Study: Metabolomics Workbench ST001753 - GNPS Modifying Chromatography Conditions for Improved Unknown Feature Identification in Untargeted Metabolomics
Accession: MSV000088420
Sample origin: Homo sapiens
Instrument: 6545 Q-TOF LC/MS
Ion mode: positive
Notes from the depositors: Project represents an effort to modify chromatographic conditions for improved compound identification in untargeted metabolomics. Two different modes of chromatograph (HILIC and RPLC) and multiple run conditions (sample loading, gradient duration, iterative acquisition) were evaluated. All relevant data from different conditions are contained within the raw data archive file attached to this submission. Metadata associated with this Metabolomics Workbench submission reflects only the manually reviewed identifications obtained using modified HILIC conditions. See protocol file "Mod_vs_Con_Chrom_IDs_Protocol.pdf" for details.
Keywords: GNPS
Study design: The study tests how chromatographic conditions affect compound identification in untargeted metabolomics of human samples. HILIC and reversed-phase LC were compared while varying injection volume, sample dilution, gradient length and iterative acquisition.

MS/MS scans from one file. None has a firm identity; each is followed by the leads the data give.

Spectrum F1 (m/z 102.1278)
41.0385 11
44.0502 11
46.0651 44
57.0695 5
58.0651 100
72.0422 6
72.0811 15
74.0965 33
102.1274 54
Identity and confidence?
Likely Triethylamine, CCN(CC)CC (C6H15N, [M+H]+). (p = 0.80).
Possible structures for C6H15N [M+H]+ (probability): Triethylamine, CCN(CC)CC: 80% | something else: 20%
Assigned peaks: m/z 102.1274 C6H16N+ precursor | m/z 74.0965 C4H12N+ (loss of C2H4) | m/z 72.0811 C4H10N+ (loss of C2H6) | m/z 58.0651 C3H8N+ (loss of C3H8) | m/z 57.0695 C4H9+ (loss of C2H7N) | m/z 46.0651 C2H8N+ (loss of C4H8) | m/z 44.0502 C2H6N+ (loss of C4H10) | m/z 41.0385 C3H5+ (loss of C3H11N)

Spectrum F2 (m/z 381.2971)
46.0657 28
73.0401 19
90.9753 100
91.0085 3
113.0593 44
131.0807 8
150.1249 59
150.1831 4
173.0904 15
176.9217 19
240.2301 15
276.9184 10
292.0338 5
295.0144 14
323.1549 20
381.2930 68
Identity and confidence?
Low-mass fragments fit 131.0807 C5H11N2O2+, 113.0593 C6H9O2+, 73.0401 C2H5N2O+, 46.0657 C2H8N+. No confident formula. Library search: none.

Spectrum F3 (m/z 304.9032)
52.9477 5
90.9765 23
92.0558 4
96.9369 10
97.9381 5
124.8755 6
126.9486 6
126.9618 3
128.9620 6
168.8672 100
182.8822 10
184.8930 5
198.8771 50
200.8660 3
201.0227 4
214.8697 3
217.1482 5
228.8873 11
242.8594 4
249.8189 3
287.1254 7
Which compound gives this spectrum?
Likely inorganic or metal-containing ion. (p = 0.80)

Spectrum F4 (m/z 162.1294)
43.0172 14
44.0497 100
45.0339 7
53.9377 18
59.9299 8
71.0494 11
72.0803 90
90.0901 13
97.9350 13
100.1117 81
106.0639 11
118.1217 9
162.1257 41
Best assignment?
Low-mass fragments fit 100.1117 C6H14N+, 72.0803 C4H10N+, 44.0497 C2H6N+. No confident formula. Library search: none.

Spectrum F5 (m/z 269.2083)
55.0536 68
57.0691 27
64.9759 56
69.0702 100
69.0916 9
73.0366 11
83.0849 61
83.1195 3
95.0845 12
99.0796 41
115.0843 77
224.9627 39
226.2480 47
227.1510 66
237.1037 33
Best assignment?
Low-mass fragments fit 69.0702 C5H9+, 57.0691 C4H9+, 55.0536 C4H7+. No confident formula. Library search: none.

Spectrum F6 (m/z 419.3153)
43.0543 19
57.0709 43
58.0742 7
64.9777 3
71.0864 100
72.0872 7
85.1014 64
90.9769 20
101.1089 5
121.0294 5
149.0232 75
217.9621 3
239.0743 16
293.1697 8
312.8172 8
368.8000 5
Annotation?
Ion formula probably C26H43O4+. The call may need more than this one scan.

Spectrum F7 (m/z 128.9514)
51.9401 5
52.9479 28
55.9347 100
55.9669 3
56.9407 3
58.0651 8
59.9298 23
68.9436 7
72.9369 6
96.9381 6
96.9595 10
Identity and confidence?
Likely inorganic or metal-containing ion. (p = 0.80)

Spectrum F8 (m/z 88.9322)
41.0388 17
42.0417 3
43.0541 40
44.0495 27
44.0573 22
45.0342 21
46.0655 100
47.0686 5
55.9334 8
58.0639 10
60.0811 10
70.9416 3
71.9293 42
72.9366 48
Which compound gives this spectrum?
Likely iron adduct ion: FeHO2+. (p = 0.97)

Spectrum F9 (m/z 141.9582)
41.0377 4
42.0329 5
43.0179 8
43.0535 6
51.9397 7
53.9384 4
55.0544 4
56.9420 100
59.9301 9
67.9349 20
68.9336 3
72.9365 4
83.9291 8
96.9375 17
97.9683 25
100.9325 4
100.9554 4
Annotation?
Likely inorganic or metal-containing ion. (p = 0.80)

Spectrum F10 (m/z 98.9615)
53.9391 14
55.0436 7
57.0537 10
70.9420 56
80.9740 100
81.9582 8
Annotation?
Likely inorganic or metal-containing ion. (p = 0.80)

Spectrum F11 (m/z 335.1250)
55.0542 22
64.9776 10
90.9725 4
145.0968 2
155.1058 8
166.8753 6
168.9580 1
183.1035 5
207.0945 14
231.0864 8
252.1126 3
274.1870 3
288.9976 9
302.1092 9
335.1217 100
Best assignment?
Low-mass fragments fit 145.0968 C6H13N2O2+, 55.0542 C4H7+. No confident formula. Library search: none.

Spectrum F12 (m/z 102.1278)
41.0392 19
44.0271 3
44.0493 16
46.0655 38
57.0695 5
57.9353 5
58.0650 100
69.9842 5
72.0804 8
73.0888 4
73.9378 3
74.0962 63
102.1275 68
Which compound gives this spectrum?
Likely Triethylamine, CCN(CC)CC (C6H15N, [M+H]+). (p = 0.80).
Possible structures for C6H15N [M+H]+ (probability): Triethylamine, CCN(CC)CC: 80% | something else: 20%
Assigned peaks: m/z 102.1275 C6H16N+ precursor | m/z 74.0962 C4H12N+ (loss of C2H4) | m/z 72.0804 C4H10N+ (loss of C2H6) | m/z 58.0650 C3H8N+ (loss of C3H8) | m/z 57.0695 C4H9+ (loss of C2H7N) | m/z 46.0655 C2H8N+ (loss of C4H8) | m/z 44.0493 C2H6N+ (loss of C4H10) | m/z 41.0392 C3H5+ (loss of C3H11N)

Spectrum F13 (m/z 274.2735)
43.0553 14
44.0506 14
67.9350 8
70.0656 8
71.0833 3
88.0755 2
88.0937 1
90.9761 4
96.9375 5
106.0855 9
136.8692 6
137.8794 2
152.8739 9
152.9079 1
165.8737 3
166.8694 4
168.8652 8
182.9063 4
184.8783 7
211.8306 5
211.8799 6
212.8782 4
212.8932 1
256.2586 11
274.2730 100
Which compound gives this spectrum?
Ion formula probably C16H36NO2+.

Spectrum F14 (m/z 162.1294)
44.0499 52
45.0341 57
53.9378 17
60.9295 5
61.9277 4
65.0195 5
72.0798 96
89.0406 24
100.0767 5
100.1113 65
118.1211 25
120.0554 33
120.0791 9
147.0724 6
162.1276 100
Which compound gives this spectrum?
Low-mass fragments fit 100.1113 C6H14N+, 44.0499 C2H6N+. No confident formula. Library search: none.

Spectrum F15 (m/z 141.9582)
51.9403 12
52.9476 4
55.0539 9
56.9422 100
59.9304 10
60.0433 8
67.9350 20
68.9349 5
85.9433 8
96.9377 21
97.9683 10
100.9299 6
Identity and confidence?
Likely inorganic or metal-containing ion. (p = 0.80)
